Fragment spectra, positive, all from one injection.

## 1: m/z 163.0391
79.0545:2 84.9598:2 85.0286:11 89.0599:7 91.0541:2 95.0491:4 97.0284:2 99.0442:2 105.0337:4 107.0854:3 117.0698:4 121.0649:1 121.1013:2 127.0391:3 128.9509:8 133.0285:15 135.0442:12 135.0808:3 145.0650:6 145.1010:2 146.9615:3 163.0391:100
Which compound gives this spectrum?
Ion C9H7O3+, likely [M+H]+ of C9H6O3; structure open. RT = 0.9 min

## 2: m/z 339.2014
81.0701:63[C6H9+] 87.0442:24[C4H7O2+] 89.0598:97[C4H9O2+] 99.0805:55[C6H11O+] 113.0961:19[C7H13O+] 133.0860:100[C6H13O3+] 143.1066:22[C8H15O2+] 145.1012:20[C11H13+] 159.1168:17[C12H15+] 171.1016:35[C9H15O3+] 173.0961:21[C12H13O+] 187.1119:23 215.1069:22 229.1227:22 257.1173:20 261.1125:17 275.1282:28 293.1389:20 303.1230:23 303.1590:21 321.1341:28 321.1706:18
Best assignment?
Ion C15H31O8+, likely [M+H]+ of C15H30O8; structure open. (p = 0.85). RT = 5.4 min

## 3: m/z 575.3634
81.0701:12[C6H9+] 87.0442:17[C4H7O2+] 89.0598:100[C4H9O2+] 95.0491:3 95.0856:2 97.0649:2 99.0441:5[C5H7O2+] 99.0805:26[C6H11O+] 107.0705:3 107.0857:3 109.0645:3 113.0962:3 123.0806:2 131.0706:5[C6H11O3+] 133.0860:72[C6H13O3+] 143.1069:11[C8H15O2+] 151.0969:2 177.1125:12[C8H17O4+] 187.1332:4[C10H19O3+] 195.1227:3 239.1492:4[C10H23O6+] 283.1763:3
What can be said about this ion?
Ion formula probably C26H55O13+. Class: Organooxygen compounds. (p = 0.81). RT = 5.5 min

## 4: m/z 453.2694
81.0701:13[C6H9+] 83.0492:9[C5H7O+] 89.0599:37[C4H9O2+] 93.0699:10[C7H9+] 95.0493:10[C6H7O+] 95.0856:10[C7H11+] 99.0442:100[C5H7O2+] 99.0806:20[C6H11O+] 107.0857:11[C8H11+] 109.0650:11[C7H9O+] 119.0856:10[C9H11+] 121.1013:10[C9H13+] 123.0805:10[C8H11O+] 133.0860:27[C6H13O3+] 135.0805:10[C9H11O+] 145.1011:10[C11H13+] 149.0965:8[C10H13O+] 155.0706:22[C8H11O3+] 159.0806:8[C11H11O+] 161.0960:9[C11H13O+] 173.0967:8[C12H13O+] 418.1984:14
Annotation?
Ion formula probably C21H41O10+. Another ion of the same compound would help confirm this. (p = 0.76). RT = 6.5 min

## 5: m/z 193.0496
81.0701:5 87.0265:8 91.0542:6[C7H7+] 93.0700:7[C7H9+] 105.0370:25 105.0699:13[C8H9+] 107.0856:8 109.0649:6[C7H9O+] 119.0492:19[C8H7O+] 119.0856:15 120.0525:32 133.1012:17 135.0805:9 147.0807:7 147.1169:15 149.0235:100[C8H5O3+] 151.1119:6 157.1014:7 175.0755:6 175.1119:18 175.1482:8 193.0497:96[precursor]
Best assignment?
Ion formula probably C10H9O4+. May be an in-source fragment. (p = 0.82). RT = 6.7 min

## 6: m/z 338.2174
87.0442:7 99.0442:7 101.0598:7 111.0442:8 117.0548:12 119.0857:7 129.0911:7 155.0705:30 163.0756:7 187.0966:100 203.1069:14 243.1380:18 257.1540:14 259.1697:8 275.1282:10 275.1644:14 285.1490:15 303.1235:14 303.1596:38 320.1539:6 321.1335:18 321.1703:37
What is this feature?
Ion formula probably C15H32NO7+. Another ion of the same compound would help confirm this. Much of the strong signal is not assigned to this ion. RT = 6.7 min

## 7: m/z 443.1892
81.0701:4[C6H9+] 87.0442:7[C4H7O2+] 89.0598:44[C4H9O2+] 90.0630:4 99.0441:64[C5H7O2+] 99.0804:7[C6H11O+] 100.0474:11 101.0598:21[C5H9O2+] 115.0754:4[C6H11O2+] 117.0911:30[C6H13O2+] 118.0944:11 133.0860:23[C6H13O3+] 134.0893:4 155.0704:5[C8H11O3+] 175.1331:10[C9H19O3+] 176.1364:7 177.1124:5[C8H17O4+] 187.0967:7[C9H15O4+] 257.0997:41[C10H18NaO6+] 283.1154:14[C12H20NaO6+] 426.3148:5 443.1892:100[precursor]
Annotation?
Ion C19H32NaO10+, likely [M+Na]+ of C19H32O10; structure open. (p = 0.75). RT = 7.2 min

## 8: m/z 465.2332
81.0701:7[C6H9+] 83.0493:14[C5H7O+] 87.0442:11[C4H7O2+] 89.0598:61[C4H9O2+] 99.0441:100[C5H7O2+] 99.0805:11[C6H11O+] 100.0474:16 101.0598:38[C5H9O2+] 111.0441:59[C6H7O2+] 115.0754:22[C6H11O2+] 129.0547:21[C6H9O3+] 133.0860:36[C6H13O3+] 143.0704:28[C7H11O3+] 155.0704:97[C8H11O3+] 161.0810:27[C7H13O4+] 173.0810:40[C8H13O4+] 187.0966:76[C9H15O4+] 193.0497:8[C10H9O4+] 217.1072:72[C10H17O5+] 249.1334:7[C11H21O6+] 261.1332:13[C12H21O6+] 433.2072:7[C20H33O10+]
Best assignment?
Ion C21H37O11+, likely [M+H]+ of C21H36O11; structure open. Class: Carboxylic acids and derivatives. (p = 0.87). RT = 7.3 min

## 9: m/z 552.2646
83.0493:6[C5H7O+] 87.0442:5[C4H7O2+] 89.0598:20[C4H9O2+] 99.0442:22[C5H7O2+] 111.0441:10[C6H7O2+] 123.0917:31 133.0860:12[C6H13O3+] 149.0236:17[C8H5O3+] 149.0711:42 155.0704:47[C8H11O3+] 173.0811:100[C8H13O4+] 181.0976:22 193.0496:14[C10H9O4+] 217.1072:42[C10H17O5+] 226.1806:8[C13H24NO2+] 237.0757:8[C12H13O5+] 281.1021:23[C14H17O6+] 329.1613:17 345.1547:29[C16H25O8+] 355.1414:10 389.1806:13[C18H29O9+] 517.2317:12
Annotation?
Ion C24H42NO13+, likely [M+NH4]+ of C24H38O13; structure open. Another ion of the same compound would help confirm this. (p = 0.74). RT = 7.4 min

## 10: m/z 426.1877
83.0494:10[C5H7O+] 99.0442:14[C5H7O2+] 111.0442:12[C6H7O2+] 155.0704:71[C8H11O3+] 173.0812:51[C8H13O4+] 175.0876:7 193.0987:7 217.1069:40[C10H17O5+] 219.0768:100[C11H11N2O3+] 237.0877:29[C11H13N2O4+] 281.1140:18[C13H17N2O5+] 313.1438:7 331.1545:9 345.1697:11 359.1488:7 363.1801:8 373.1639:9 373.2019:8 377.1591:9 391.1736:16[C19H25N3O6+•] 391.2153:6 409.1580:59
Annotation?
Ion formula probably C19H28N3O8+. (p = 0.52). RT = 7.5 min

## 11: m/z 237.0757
81.0701:8[C6H9+] 85.0649:7[C5H9O+] 93.0700:8[C7H9+] 95.0491:6[C6H7O+] 95.0855:6 105.0699:6[C8H9+] 107.0855:7[C8H11+] 109.0648:16[C7H9O+] 111.0804:6 119.0492:32[C8H7O+] 119.0856:6[C9H11+] 131.0856:6[C10H11+] 133.1012:7 149.0234:39[C8H5O3+] 159.1171:7 173.1326:7 177.1273:6 191.1431:7 192.1383:100 193.0496:52[C10H9O4+] 219.1379:13 237.0759:65[precursor]
Best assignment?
Ion formula probably C12H13O5+. May be an in-source fragment. (p = 0.67). RT = 8.1 min

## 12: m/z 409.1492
81.0700:9[C6H9+] 83.0494:17[C5H7O+] 93.0701:9[C7H9+] 95.0856:10[C7H11+] 101.0598:21[C5H9O2+] 105.0701:8[C8H9+] 107.0857:8[C8H11+] 109.0650:9[C7H9O+] 109.1014:12[C8H13+] 111.0443:12[C6H7O2+] 119.0857:9[C9H11+] 123.0804:9[C8H11O+] 127.0756:10[C7H11O2+] 133.1013:9[C10H13+] 149.0235:40[C8H5O3+] 155.0704:97[C8H11O3+] 157.1015:9[C12H13+] 193.0497:100[C10H9O4+] 237.0760:48[C12H13O5+] 281.1019:27[C14H17O6+] 365.1231:11[C18H21O8+] 409.1496:65[precursor]
What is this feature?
Ion C20H25O9+, likely [M+H]+ of C20H24O9; structure open. Class: Carboxylic acids and derivatives. (p = 0.77). RT = 8.1 min.
Chance of each structure for C20H24O9 [M+H]+: O=C1CCCCC(=O)OCCOC(=O)c2ccccc2C(=O)OCCOCCO1 (0.09); O=C1CCCCC(=O)OCCOC(=O)c2cccc(c2)C(=O)OCCOCCO1 (0.09); something else (0.82)

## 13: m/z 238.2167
81.0701:52[C6H9+] 83.0732:34 83.0856:16[C6H11+] 93.0700:18[C7H9+] 95.0856:60[C7H11+] 105.0701:17[C8H9+] 107.0855:19[C8H11+] 109.1013:29[C8H13+] 111.0442:24 111.0680:100 112.0478:16 119.0856:28[C9H11+] 121.1013:29[C9H13+] 122.1046:15 123.1168:26[C9H15+] 133.1013:24 137.1324:18[C10H17+] 147.1168:19 203.1796:45[C15H23+] 221.1540:27 221.1895:21[C15H25O+] 238.2167:22[precursor]
Best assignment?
Ion formula probably C15H28NO+. (p = 0.80). RT = 8.8 min

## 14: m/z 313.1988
81.0701:8[C6H9+] 85.0649:9[C5H9O+] 87.0442:28[C4H7O2+] 93.0699:9[C7H9+] 95.0856:11[C7H11+] 105.0700:5[C8H9+] 107.0856:12[C8H11+] 109.0649:8[C7H9O+] 109.1012:7[C8H13+] 111.0806:5[C7H11O+] 115.0865:5 119.0856:7[C9H11+] 121.0648:49[C8H9O+] 121.1012:10[C9H13+] 123.0806:6[C8H11O+] 125.0961:8[C8H13O+] 133.1012:9[C10H13+] 149.0962:8[C10H13O+] 167.1068:15[C10H15O2+] 207.1016:24 295.1683:6 313.1985:100[precursor]
Which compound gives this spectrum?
Ion C15H30NaO5+, likely [M+Na]+ of C15H30O5; structure open. Another ion of the same compound would help confirm this. (p = 0.87). RT = 9.0 min

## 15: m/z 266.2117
81.0700:47[C6H9+] 95.0856:46[C7H11+] 107.0856:33[C8H11+] 109.1014:32[C8H13+] 111.0442:91[C6H7O2+] 115.0756:52[C6H11O2+] 119.0857:28[C9H11+] 121.1013:31[C9H13+] 129.0549:30 133.1012:29[C10H13+] 143.0704:66 147.1170:25[C11H15+] 155.0704:33 157.0498:42 161.0811:59 173.0814:35 175.1482:30[C13H19+] 187.0967:59 203.1795:36[C15H23+] 217.1073:100 234.1485:39 249.1850:26[C16H25O2+]
What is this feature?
Ion formula probably C16H28NO2+. (p = 0.81). RT = 9.2 min

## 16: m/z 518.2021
81.0700:13[C6H9+] 89.0599:22[C4H9O2+] 93.0699:12[C7H9+] 95.0493:12[C6H7O+] 95.0856:13[C7H11+] 99.0441:22[C5H7O2+] 107.0858:16[C8H11+] 109.0648:16[C7H9O+] 119.0858:12[C9H11+] 121.1012:15[C9H13+] 131.0859:12[C10H11+] 133.0858:15[C6H13O3+] 133.1012:12[C10H13+] 135.0806:11[C9H11O+] 145.1014:11[C11H13+] 149.0234:33[C8H5O3+] 149.0962:14[C10H13O+] 193.0500:47[C10H9O4+] 237.0762:21[C12H13O5+] 281.1022:47[C14H17O6+] 429.1205:11 473.1445:100[C24H25O10+]
Identity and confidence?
Ion formula probably C26H32NO10+. (p = 0.58). RT = 9.3 min

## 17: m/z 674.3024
83.0494:12[C5H7O+] 111.0441:36[C6H7O2+] 115.0755:15[C6H11O2+] 129.0547:14[C6H9O3+] 143.0705:15[C7H11O3+] 149.0235:11[C8H5O3+] 155.0705:100[C8H11O3+] 161.0810:13[C7H13O4+] 163.0392:7[C9H7O3+] 173.0811:15[C8H13O4+] 187.0967:98[C9H15O4+] 193.0497:48[C10H9O4+] 207.0653:14[C11H11O4+] 217.1073:25[C10H17O5+] 237.0759:34[C12H13O5+] 281.1022:56[C14H17O6+] 365.1241:6[C18H21O8+] 409.1498:41[C20H25O9+] 423.1654:39[C21H27O9+] 453.1762:25[C22H29O10+] 595.2394:5[C29H39O13+] 625.2504:11[C30H41O14+]
Annotation?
Ion formula probably C31H48NO15+. (p = 0.52). RT = 9.3 min

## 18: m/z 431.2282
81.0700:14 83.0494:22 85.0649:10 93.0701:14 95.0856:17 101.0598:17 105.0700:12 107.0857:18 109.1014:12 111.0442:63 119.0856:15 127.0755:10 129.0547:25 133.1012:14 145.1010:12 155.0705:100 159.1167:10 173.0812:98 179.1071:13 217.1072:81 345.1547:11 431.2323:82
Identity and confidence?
Tentative formulas, best first: C21H35O9+ (score 0.85, explains 100%). Under C21H35O9+: peaks explained: 345.1547 C16H25O8+, 217.1072 C10H17O5+, 179.1071 C11H15O2+, 173.0812 C8H13O4+, 159.1167 C12H15+, 155.0705 C8H11O3+, 145.1010 C11H13+, 133.1012 C10H13+, 129.0547 C6H9O3+, 127.0755 C7H11O2+, 119.0856 C9H11+, 111.0442 C6H7O2+, 109.1014 C8H13+, 107.0857 C8H11+, 105.0700 C8H9+, 101.0598 C5H9O2+, 95.0856 C7H11+, 93.0701 C7H9+, 85.0649 C5H9O+, 83.0494 C5H7O+, 81.0700 C6H9+. RT = 9.5 min

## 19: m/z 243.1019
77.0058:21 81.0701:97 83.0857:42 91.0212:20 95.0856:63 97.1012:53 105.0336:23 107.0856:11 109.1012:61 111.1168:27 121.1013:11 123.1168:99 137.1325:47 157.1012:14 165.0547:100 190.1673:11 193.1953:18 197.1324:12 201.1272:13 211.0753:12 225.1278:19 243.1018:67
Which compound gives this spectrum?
Ion C15H15O3+, likely [M+H]+ of C15H14O3; structure open. RT = 9.6 min

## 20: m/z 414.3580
81.0700:15[C6H9+] 83.0857:23[C6H11+] 85.1013:13[C6H13+] 89.0598:43 93.0699:21[C7H9+] 95.0855:23[C7H11+] 105.0699:13[C8H9+] 107.0856:14[C8H11+] 109.1013:15[C8H13+] 119.0855:14[C9H11+] 121.0648:61[C8H9O+] 133.0859:22 145.1014:16[C11H13+] 161.1326:40[C12H17+] 165.0911:39[C10H13O2+] 201.1638:82[C15H21+] 219.1745:100[C15H23O+] 221.1537:24[C14H21O2+] 237.1851:68 271.1541:73 337.2737:17[C21H37O3+] 369.2263:16
Which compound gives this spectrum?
Ion formula probably C24H48NO4+. Another ion of the same compound would help confirm this. (p = 0.77). RT = 10.9 min

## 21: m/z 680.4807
327.0782:16[C18H16O4P+] 383.1409:35[C22H24O4P+] 439.2038:55[C26H32O4P+] 495.2664:100[C30H40O4P+] 551.3289:52[C34H48O4P+] 607.3918:56[C38H56O4P+] 663.4542:28[C42H64O4P+]
Annotation?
Likely Tris(2,4-di-tert-butylphenyl)phosphate, CC(C)(C)c1ccc(OP(=O)(Oc2ccc(C(C)(C)C)cc2C(C)(C)C)Oc2ccc(C(C)(C)C)cc2C(C)(C)C)c(C(C)(C)C)c1 (C42H63O4P, [M+NH4]+). (p = 0.84). RT = 11.2 min.
Chance of each structure for C42H63O4P [M+NH4]+: Tris(2,4-di-tert-butylphenyl)phosphate, CC(C)(C)c1ccc(OP(=O)(Oc2ccc(C(C)(C)C)cc2C(C)(C)C)Oc2ccc(C(C)(C)C)cc2C(C)(C)C)c(C(C)(C)C)c1 (0.84); something else (0.16)

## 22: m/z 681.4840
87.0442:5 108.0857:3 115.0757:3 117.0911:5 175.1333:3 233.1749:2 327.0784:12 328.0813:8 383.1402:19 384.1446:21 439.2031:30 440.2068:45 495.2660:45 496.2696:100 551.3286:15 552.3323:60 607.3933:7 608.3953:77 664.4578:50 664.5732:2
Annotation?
Ion formula probably C42H67NO4P+. What was isolated is the M+1 isotope of that ion. RT = 11.2 min

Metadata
Source given for the study: environmental samples
MS platform: Q Exactive
Study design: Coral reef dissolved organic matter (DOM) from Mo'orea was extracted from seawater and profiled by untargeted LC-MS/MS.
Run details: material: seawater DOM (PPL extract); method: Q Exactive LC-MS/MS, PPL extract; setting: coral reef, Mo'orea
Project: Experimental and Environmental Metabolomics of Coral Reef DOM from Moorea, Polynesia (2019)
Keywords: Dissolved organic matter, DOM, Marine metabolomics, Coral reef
